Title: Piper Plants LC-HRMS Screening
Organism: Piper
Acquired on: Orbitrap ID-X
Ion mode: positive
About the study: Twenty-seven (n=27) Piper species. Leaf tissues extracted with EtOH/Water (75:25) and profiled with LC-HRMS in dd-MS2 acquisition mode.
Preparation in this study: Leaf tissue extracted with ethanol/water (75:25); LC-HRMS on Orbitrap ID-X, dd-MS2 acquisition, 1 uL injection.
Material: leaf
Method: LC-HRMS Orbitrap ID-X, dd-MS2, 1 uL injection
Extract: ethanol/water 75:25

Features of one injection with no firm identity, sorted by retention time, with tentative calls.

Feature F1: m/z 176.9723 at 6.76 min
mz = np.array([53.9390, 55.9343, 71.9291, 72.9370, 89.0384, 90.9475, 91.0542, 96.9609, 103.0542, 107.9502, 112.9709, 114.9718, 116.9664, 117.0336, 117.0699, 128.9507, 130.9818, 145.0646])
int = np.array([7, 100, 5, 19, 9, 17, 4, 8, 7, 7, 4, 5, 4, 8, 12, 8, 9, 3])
Likely inorganic or metal-containing ion. (p = 0.80)

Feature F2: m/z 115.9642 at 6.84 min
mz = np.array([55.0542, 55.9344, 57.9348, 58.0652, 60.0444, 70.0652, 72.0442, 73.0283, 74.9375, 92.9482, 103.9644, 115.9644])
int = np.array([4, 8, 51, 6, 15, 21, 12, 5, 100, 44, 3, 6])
Likely nickel adduct ion: NiC2H4NO+. (p = 0.86)

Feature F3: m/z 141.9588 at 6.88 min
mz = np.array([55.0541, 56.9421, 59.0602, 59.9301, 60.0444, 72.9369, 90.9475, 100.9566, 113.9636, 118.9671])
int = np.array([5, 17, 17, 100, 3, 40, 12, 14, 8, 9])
Likely inorganic or metal-containing ion. (p = 0.80)

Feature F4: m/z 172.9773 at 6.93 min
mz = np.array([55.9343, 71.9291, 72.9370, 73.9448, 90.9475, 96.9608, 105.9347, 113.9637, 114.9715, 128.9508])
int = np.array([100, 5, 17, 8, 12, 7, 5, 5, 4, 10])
Likely inorganic or metal-containing ion. (p = 0.80)

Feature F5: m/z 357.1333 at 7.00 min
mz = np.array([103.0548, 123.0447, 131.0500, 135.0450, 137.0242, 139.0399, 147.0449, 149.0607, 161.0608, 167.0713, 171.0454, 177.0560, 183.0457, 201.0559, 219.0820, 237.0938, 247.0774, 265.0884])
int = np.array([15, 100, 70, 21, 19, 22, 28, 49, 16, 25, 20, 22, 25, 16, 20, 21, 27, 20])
Not annotated.

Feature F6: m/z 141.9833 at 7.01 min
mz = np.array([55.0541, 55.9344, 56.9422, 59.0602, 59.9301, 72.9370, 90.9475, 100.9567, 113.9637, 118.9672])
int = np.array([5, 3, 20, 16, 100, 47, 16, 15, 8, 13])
Likely inorganic or metal-containing ion. (p = 0.80)

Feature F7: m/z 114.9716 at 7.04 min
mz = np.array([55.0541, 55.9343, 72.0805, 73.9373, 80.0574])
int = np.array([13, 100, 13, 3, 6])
Likely iron adduct ion: FeC2H5NO+. (p = 0.97)

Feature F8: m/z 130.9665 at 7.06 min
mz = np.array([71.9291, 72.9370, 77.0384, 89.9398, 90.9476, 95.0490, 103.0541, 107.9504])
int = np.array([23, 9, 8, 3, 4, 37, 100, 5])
Likely inorganic or metal-containing ion. A better scan would help confirm this. (p = 0.78)

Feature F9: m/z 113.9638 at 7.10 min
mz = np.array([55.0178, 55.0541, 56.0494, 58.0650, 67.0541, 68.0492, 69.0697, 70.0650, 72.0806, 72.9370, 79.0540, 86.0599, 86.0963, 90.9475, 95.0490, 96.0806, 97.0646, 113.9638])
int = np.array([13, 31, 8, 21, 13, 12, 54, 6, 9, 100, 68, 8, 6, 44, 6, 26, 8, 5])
Likely iron adduct ion: FeC2H4NO+. A better scan would help confirm this. (p = 0.95)

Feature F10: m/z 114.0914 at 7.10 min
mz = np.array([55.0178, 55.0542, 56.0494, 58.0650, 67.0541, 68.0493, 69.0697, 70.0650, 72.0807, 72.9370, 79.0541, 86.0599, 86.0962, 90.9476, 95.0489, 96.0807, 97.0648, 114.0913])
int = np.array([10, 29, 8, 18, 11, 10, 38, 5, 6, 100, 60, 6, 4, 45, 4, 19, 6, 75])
C6H12NO+; most likely C6H11NO as [M+H]+. No structure assigned. (p = 0.79).
Ranked candidates: Caprolactam, OC1=NCCCCC1 as [M+H]+ (12%) | Aminocaproic acid, NCCCCCC(=O)O as [M+H-H2O]+ (4%) | Leucine, CC(C)CC(N)C(=O)O as [M+H-H2O]+ (4%) | 3-iminohexan-2-one, CCCC(=N)C(C)=O as [M+H]+ (3%) | none of these (77%)
Annotated peaks: 55.0178 = C3H3O+ loss of C3H9N | 55.0542 = C4H7+ loss of C2H5NO | 56.0494 = C3H6N+ loss of C3H6O | 58.0650 = C3H8N+ loss of C3H4O | 67.0541 = C5H7+ loss of CH5NO | 68.0493 = C4H6N+ loss of C2H6O | 69.0697 = C5H9+ loss of CH3NO | 70.0650 = C4H8N+ loss of C2H4O | 72.0807 = C4H10N+ loss of C2H2O | 79.0541 = C6H7+ loss of H2O + NH3 | 86.0599 = C4H8NO+ loss of C2H4 | 86.0962 = C5H12N+ loss of CO | 96.0807 = C6H10N+ loss of H2O | 97.0648 = C6H9O+ loss of NH3 | 114.0913 = C6H12NO+ (precursor)

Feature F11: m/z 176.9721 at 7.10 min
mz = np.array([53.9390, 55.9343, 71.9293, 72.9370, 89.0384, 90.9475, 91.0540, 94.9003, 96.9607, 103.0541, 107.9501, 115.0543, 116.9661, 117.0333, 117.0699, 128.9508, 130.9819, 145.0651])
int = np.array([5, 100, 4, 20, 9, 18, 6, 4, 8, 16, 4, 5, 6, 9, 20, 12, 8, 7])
Likely inorganic or metal-containing ion. (p = 0.80)

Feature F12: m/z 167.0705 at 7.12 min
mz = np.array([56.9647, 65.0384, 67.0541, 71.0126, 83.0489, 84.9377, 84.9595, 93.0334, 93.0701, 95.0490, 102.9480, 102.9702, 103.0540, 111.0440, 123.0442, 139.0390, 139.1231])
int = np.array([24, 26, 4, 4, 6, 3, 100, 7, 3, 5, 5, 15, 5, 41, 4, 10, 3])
C9H11O3+; most likely C9H10O3 as [M+H]+. No structure assigned. Some main peaks are unassigned, so the spectrum may be mixed.

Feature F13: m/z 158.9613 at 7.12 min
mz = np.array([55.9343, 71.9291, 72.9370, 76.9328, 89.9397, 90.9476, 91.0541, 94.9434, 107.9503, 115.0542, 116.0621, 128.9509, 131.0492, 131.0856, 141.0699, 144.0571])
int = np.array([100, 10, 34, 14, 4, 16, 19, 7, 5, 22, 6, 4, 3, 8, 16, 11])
Likely inorganic or metal-containing ion. (p = 0.80)

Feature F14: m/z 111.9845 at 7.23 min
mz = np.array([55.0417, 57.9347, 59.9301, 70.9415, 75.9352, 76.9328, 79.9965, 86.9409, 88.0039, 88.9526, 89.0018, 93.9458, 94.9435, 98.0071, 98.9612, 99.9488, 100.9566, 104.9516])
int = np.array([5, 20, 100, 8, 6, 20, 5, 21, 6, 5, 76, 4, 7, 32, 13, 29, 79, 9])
Likely inorganic or metal-containing ion. (p = 0.80)

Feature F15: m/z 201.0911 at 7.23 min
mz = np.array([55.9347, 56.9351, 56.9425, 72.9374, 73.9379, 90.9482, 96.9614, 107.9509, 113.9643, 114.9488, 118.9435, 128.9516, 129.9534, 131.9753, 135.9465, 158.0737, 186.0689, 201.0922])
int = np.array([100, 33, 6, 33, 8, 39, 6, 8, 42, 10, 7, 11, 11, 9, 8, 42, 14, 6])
Ion formula probably C13H13O2+. A better scan would help confirm this. Some main peaks are unassigned, so the spectrum may be mixed.

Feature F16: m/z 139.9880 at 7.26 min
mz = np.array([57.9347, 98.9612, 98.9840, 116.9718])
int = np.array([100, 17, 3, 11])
Likely inorganic or metal-containing ion. (p = 0.80)

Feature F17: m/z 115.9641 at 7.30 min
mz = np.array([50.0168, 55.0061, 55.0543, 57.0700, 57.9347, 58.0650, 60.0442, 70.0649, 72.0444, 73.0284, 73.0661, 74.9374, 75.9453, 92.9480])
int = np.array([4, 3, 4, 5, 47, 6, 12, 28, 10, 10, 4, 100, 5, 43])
Likely nickel adduct ion: NiC2H4NO+. (p = 0.86)

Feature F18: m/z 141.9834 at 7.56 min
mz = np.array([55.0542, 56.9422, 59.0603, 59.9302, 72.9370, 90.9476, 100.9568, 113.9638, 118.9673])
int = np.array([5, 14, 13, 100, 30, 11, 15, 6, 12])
Likely inorganic or metal-containing ion. (p = 0.80)

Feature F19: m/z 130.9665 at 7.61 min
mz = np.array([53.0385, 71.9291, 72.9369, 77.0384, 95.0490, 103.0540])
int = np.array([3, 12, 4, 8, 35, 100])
Likely inorganic or metal-containing ion. A better scan would help confirm this. (p = 0.78)

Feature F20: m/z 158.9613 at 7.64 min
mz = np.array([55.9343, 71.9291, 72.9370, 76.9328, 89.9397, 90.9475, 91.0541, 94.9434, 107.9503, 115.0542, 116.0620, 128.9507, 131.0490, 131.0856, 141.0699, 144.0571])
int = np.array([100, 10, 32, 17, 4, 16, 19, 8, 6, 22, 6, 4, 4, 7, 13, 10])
Likely inorganic or metal-containing ion. (p = 0.80)

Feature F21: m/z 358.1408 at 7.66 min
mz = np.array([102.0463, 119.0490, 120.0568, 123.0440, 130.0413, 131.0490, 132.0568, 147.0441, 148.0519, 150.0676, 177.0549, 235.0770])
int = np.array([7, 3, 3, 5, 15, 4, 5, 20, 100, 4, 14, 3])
Ranked ion formulas (unconfirmed): C16H25NO6P+, score 0.19.

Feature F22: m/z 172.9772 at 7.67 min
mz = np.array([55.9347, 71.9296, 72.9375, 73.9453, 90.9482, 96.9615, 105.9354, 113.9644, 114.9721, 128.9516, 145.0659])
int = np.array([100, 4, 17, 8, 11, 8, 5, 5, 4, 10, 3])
Likely inorganic or metal-containing ion. (p = 0.80)

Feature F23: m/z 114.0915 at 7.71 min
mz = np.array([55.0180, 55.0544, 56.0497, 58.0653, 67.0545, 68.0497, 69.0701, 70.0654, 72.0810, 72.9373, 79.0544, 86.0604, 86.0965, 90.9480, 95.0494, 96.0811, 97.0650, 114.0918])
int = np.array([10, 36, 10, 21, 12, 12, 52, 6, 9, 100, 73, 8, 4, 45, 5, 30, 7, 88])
C6H12NO+; most likely C6H11NO as [M+H]+. No structure assigned. (p = 0.79).
Ranked candidates: Caprolactam, OC1=NCCCCC1 as [M+H]+ (12%) | Aminocaproic acid, NCCCCCC(=O)O as [M+H-H2O]+ (4%) | Leucine, CC(C)CC(N)C(=O)O as [M+H-H2O]+ (4%) | 3-iminohexan-2-one, CCCC(=N)C(C)=O as [M+H]+ (3%) | none of these (77%)
Annotated peaks: 55.0180 = C3H3O+ loss of C3H9N | 55.0544 = C4H7+ loss of C2H5NO | 56.0497 = C3H6N+ loss of C3H6O | 58.0653 = C3H8N+ loss of C3H4O | 67.0545 = C5H7+ loss of CH5NO | 68.0497 = C4H6N+ loss of C2H6O | 69.0701 = C5H9+ loss of CH3NO | 70.0654 = C4H8N+ loss of C2H4O | 72.0810 = C4H10N+ loss of C2H2O | 79.0544 = C6H7+ loss of H2O + NH3 | 86.0604 = C4H8NO+ loss of C2H4 | 86.0965 = C5H12N+ loss of CO | 96.0811 = C6H10N+ loss of H2O | 97.0650 = C6H9O+ loss of NH3 | 114.0918 = C6H12NO+ (precursor)

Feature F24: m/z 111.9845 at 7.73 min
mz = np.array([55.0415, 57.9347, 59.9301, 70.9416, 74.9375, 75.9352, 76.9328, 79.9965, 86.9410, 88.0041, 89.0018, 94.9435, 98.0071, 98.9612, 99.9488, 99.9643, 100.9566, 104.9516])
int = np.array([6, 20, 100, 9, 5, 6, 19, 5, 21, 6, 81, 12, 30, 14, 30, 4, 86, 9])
Likely inorganic or metal-containing ion. (p = 0.80)

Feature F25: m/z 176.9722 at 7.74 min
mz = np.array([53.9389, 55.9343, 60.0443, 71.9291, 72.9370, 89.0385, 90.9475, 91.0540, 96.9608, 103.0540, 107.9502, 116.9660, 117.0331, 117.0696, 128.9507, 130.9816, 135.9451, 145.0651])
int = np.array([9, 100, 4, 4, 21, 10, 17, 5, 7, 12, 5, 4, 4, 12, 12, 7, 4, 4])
Likely inorganic or metal-containing ion. (p = 0.80)
